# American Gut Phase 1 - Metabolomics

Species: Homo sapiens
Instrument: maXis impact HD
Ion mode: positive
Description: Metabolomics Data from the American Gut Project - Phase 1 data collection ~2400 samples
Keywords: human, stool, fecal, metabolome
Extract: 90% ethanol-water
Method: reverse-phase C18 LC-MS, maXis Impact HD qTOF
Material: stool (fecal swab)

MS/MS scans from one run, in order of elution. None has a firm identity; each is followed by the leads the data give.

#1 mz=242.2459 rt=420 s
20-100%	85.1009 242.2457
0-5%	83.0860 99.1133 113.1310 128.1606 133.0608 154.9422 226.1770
By mass alone: 85.1009 C6H13+. No confident formula. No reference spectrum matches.

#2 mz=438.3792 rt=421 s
20-100%	89.0595 133.0838 239.1491 [C10H23O6+ (loss of C13H29N)] 421.3521 [C23H49O6+ (loss of NH3)]
5-20%	98.9848 195.1744 [C13H23O+] 271.2548 421.3057 422.3505 438.3795 [precursor]
0-5%	117.0882 133.0655 [C9H9O+] 377.2819 390.9532
Tentative composition C23H52NO6+. This ion alone may not settle the call. Estimated probability 0.86.

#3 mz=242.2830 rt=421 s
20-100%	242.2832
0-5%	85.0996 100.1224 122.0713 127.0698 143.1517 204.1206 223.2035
Composition C16H36N+; not identified further. This scan alone may not settle the call.

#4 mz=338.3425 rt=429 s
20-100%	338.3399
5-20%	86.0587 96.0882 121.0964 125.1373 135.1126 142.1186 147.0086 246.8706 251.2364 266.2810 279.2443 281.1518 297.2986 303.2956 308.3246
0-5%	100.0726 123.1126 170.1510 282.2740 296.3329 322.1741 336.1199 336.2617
Tentative composition C22H44NO+. This scan alone may not settle the call.

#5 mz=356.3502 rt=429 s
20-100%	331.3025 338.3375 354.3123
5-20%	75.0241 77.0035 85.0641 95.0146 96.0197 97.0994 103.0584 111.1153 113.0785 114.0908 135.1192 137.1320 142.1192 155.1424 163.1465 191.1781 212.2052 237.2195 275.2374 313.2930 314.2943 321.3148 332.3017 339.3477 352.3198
Composition C22H46NO2+; not identified further. This scan alone may not settle the call.

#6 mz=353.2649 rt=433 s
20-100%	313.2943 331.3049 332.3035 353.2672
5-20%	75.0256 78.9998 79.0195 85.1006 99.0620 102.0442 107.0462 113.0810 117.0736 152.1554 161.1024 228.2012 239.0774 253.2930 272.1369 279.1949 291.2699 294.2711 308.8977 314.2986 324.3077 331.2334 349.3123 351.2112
Composition C19H38NaO4+; not identified further. This ion alone may not settle the call. Some main peaks are unassigned, so the spectrum may be mixed.

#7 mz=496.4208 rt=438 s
20-100%	89.0597 283.1777 479.3958 [C26H55O7+ (loss of NH3)] 480.4007 496.4190 [precursor]
5-20%	133.0849 177.1119 481.4144
Tentative composition C26H58NO7+. This scan alone may not settle the call. Estimated probability 0.72.
Ranked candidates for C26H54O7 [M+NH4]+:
  3,6,9,12,15,18-Hexaoxadotriacontan-1-ol, CCCCCCCCCCCCCCOCCOCCOCCOCCOCCOCCO: 0.25
  not listed: 0.75

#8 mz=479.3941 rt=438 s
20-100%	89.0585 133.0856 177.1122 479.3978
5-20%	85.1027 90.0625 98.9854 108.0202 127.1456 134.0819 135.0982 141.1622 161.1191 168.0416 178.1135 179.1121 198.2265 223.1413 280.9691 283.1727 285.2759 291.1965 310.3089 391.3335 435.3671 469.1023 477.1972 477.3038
By mass alone: 134.0819 C5H12NO3+. No confident formula. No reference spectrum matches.

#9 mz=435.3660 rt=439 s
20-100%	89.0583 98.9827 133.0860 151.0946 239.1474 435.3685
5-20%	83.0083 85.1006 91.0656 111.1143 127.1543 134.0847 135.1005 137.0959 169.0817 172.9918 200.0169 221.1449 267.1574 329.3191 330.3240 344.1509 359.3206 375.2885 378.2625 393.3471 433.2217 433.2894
Ion C24H51O6+, likely [M+H]+ of C24H50O6; structure open.

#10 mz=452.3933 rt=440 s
20-100%	89.0590 133.0846 435.3670 [C24H51O6+ (loss of NH3)] 436.3694
5-20%	177.1132 197.2209 239.1463 285.2700 329.3027 452.3913 [precursor]
0-5%	85.9029 111.1152 117.0895 134.0851 151.0964 [C6H15O4+] 239.1125 328.3618 450.2837
Ion C24H54NO6+, likely [M+NH4]+ of C24H50O6; structure open. Likely class: Organooxygen compounds. This scan alone may not settle the call. Estimated probability 0.89.
Ranked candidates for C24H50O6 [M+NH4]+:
  CCCCCCCCCCCCCCOCCOCCOCCOCCOCCO: 0.42
  not listed: 0.58

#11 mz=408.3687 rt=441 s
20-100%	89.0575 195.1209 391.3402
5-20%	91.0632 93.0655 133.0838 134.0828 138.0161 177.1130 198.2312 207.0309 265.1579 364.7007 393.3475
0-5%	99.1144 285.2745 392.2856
Composition C22H50NO5+; not identified further. This scan alone may not settle the call.

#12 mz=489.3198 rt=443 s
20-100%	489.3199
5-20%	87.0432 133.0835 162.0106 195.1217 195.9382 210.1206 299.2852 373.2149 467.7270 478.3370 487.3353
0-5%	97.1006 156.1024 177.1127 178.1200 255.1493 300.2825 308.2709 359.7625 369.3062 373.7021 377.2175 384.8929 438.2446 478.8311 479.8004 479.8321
Tentative composition C27H46NaO6+. This ion alone may not settle the call.

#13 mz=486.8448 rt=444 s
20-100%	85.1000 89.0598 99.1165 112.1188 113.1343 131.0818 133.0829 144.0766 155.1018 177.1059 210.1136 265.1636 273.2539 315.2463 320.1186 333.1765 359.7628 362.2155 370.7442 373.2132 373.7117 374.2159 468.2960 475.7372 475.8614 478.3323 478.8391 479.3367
By mass alone: 99.1165 C7H15+, 89.0598 C4H9O2+, 85.1000 C6H13+. Possible markers: 89.0598 (polyethylene glycol unit). No confident formula. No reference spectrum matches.

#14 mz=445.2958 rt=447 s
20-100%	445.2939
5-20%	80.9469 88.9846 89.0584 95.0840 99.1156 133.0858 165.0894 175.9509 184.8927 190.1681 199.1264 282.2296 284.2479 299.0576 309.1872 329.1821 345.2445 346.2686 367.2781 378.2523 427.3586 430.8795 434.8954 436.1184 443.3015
Tentative composition C27H41O5+. This spectrum alone may not be enough to confirm it.

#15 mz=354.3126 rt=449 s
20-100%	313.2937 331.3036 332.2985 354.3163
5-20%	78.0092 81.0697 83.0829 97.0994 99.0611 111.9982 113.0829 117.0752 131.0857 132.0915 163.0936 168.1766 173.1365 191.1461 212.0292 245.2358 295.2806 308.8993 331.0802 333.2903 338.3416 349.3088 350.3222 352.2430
By mass alone: 131.0857 C10H11+, 81.0697 C6H9+. No confident formula. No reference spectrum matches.

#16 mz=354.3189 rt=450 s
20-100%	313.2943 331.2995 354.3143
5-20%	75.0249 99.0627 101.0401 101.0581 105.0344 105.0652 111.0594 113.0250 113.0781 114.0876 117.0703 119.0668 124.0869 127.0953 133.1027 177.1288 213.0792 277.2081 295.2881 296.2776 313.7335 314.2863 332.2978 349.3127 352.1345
By mass alone: 117.0703 C9H9+, 105.0652 C3H9N2O2+. No confident formula. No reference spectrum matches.

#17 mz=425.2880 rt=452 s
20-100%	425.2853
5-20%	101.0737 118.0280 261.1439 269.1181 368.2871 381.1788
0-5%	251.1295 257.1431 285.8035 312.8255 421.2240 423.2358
Tentative composition C22H42NaO6+. This scan alone may not settle the call.

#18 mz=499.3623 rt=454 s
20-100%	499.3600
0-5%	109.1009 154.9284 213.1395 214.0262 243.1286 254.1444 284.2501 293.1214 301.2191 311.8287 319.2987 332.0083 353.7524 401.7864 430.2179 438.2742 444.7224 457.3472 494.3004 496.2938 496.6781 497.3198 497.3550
Composition C26H52NaO7+; not identified further. This ion alone may not settle the call.

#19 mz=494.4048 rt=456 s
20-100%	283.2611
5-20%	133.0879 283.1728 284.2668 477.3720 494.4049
Composition C26H56NO7+; not identified further. Some main peaks are unassigned, so the spectrum may be mixed.
